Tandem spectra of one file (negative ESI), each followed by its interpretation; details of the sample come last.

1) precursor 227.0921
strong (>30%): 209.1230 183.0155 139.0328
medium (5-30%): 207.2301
Ion formula probably C11H15O5-. Some main peaks are unassigned, so the spectrum may be mixed. RT = 52.7 min Collision energy 35.

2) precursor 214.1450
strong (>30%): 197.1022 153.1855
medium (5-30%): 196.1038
Ion formula probably C11H20NO3-. Some main peaks are unassigned, so the spectrum may be mixed. The spectrum may be mixed. RT = 53.0 min Collision energy 35.

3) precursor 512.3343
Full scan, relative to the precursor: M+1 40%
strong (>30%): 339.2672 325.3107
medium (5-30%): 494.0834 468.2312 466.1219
Candidate ion formulas, none certain: C24H51NO8P- (59% of fragment height). If C24H51NO8P-: peaks explained: 339.2672 C17H40O4P-, 325.3107 C21H41O2-. RT = 53.2 min Collision energy 35.

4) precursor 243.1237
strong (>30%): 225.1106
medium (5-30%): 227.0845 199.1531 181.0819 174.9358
Ion formula probably C12H19O5-. RT = 53.4 min Collision energy 35.

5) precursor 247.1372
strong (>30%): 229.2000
The ion is C12H23O3S-. A better scan would help confirm this. Some main peaks are unassigned, so the spectrum may be mixed. RT = 54.9 min Collision energy 35.

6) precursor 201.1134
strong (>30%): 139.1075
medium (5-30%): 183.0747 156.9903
Ion C10H17O4-, likely [M-H]- of C10H18O4; structure open. Some main peaks are unassigned, so the spectrum may be mixed. The spectrum may be mixed. RT = 55.9 min Collision energy 35.

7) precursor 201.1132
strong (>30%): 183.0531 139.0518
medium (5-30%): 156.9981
The ion is C10H17O4-. Some main peaks are unassigned, so the spectrum may be mixed. RT = 56.0 min Collision energy 35.

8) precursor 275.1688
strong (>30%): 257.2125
Ion formula probably C14H27O3S-. A better scan would help confirm this. Some main peaks are unassigned, so the spectrum may be mixed. RT = 56.1 min Collision energy 35.

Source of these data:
MS platform: LTQ-FT (Thermo Fisher Scientific)
Run details: blank or medium control
Project: LC-MS analysis of parsley
Accession: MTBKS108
